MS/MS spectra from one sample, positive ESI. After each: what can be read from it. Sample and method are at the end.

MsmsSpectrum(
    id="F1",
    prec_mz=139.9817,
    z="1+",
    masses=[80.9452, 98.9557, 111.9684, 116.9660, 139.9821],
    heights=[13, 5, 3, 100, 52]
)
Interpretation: Reads as inorganic or metal-containing ion. It comes off at 252 s.

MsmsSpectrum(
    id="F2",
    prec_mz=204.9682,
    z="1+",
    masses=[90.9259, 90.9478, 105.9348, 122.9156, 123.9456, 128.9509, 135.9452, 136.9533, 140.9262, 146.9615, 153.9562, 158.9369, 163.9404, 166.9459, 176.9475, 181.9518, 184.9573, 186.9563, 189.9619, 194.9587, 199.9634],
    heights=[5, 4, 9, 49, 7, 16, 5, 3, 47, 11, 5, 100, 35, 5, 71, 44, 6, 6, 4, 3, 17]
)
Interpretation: Reads as inorganic or metal-containing ion. It comes off at 253 s.

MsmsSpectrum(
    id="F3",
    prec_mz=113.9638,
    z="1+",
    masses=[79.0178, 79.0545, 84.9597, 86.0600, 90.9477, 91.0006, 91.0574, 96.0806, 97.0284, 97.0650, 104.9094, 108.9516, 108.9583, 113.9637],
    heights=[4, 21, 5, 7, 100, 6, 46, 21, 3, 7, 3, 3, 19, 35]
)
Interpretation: Unassigned. It comes off at 253 s.

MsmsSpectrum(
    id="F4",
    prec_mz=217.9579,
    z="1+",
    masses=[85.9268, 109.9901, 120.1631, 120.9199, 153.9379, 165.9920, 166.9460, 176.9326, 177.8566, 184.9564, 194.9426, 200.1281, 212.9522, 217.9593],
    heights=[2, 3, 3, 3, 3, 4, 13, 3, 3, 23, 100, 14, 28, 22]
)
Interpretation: Reads as inorganic or metal-containing ion. It comes off at 248 s.

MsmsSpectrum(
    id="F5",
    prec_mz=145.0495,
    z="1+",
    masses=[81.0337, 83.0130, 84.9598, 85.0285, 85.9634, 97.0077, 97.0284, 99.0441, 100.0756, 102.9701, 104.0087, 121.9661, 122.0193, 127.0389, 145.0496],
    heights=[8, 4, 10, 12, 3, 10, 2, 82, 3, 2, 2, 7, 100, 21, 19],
    ion=["C5H5O+ (CH2O2 + H2O lost)", "C4H3O2+ (C2H6O2 lost)", "", "C4H5O2+ (C2H4O2 lost)", "", "", "", "C5H7O2+ (CH2O2 lost)", "", "", "", "", "", "C6H7O3+ (H2O lost)", "C6H9O4+ precursor"]
)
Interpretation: Ion formula C6H9O4+; adduct and structure open. It comes off at 260 s.

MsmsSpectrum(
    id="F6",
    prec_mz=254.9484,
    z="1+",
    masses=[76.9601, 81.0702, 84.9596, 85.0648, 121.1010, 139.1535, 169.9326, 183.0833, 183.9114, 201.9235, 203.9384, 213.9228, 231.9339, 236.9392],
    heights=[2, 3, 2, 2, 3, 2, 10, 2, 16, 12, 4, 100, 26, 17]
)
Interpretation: Reads as inorganic or metal-containing ion. It comes off at 254 s.

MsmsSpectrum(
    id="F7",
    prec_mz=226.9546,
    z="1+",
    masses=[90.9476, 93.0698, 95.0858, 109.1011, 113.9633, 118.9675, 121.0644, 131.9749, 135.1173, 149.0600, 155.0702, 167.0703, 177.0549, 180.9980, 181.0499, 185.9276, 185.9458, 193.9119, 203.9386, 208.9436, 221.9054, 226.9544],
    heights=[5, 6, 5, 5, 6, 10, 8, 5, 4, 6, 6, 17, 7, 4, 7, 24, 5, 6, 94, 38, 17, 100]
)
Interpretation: Losses from the precursor: H2O to 208.9436. It comes off at 255 s.

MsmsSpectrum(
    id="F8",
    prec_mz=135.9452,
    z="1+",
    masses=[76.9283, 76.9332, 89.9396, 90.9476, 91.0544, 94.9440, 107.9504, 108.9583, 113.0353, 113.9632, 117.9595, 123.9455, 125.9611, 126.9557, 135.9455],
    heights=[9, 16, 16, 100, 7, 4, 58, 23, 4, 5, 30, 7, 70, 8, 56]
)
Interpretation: Reads as inorganic or metal-containing ion. It comes off at 250 s.

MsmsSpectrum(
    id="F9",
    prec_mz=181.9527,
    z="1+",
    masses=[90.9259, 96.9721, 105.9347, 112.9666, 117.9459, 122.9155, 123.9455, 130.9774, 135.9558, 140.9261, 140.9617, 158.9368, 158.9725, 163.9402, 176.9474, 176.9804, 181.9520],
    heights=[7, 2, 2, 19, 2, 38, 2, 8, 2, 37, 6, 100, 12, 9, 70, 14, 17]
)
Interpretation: Reads as inorganic or metal-containing ion. It comes off at 250 s.

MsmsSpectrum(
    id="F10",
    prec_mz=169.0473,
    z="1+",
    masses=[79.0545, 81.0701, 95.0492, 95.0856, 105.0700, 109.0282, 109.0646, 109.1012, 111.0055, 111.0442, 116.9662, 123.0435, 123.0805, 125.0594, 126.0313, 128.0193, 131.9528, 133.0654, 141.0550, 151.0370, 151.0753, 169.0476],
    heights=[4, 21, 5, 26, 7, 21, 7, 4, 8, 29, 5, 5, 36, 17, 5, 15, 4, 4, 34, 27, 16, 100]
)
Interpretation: Best ion formula, uncertain: C6H10NaO4+. The call may need more than this one scan. It comes off at 248 s.

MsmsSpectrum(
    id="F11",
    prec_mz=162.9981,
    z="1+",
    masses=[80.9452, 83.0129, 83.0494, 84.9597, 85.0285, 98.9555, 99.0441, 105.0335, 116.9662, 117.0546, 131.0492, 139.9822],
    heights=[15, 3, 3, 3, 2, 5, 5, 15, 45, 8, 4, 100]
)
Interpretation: Reads as inorganic or metal-containing ion. It comes off at 250 s.

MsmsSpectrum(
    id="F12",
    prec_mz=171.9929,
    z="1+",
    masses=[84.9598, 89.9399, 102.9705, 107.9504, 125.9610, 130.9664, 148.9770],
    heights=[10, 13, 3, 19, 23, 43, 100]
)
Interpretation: Reads as inorganic or metal-containing ion. It comes off at 247 s.

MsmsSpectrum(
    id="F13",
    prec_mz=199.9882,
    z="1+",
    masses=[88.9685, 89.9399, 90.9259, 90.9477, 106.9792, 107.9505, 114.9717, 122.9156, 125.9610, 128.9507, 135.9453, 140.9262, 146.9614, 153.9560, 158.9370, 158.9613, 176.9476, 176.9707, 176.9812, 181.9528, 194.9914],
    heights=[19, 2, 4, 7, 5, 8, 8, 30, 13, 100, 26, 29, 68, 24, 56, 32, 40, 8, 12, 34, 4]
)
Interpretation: Reads as inorganic or metal-containing ion. It comes off at 261 s.

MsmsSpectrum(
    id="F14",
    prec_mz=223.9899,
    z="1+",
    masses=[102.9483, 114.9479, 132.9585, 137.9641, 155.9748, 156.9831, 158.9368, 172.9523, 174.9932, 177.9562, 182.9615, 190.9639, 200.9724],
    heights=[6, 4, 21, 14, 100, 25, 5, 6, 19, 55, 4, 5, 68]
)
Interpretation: Reads as inorganic or metal-containing ion. It comes off at 251 s.

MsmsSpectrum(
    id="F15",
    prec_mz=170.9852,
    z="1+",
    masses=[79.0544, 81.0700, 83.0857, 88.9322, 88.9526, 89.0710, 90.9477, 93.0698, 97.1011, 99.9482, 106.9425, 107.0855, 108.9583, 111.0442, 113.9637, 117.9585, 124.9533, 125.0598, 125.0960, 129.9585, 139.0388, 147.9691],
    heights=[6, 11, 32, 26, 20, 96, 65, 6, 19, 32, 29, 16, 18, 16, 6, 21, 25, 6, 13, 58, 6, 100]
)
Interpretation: Reads as iron adduct ion (FeC4H7N2O2+). It comes off at 260 s.
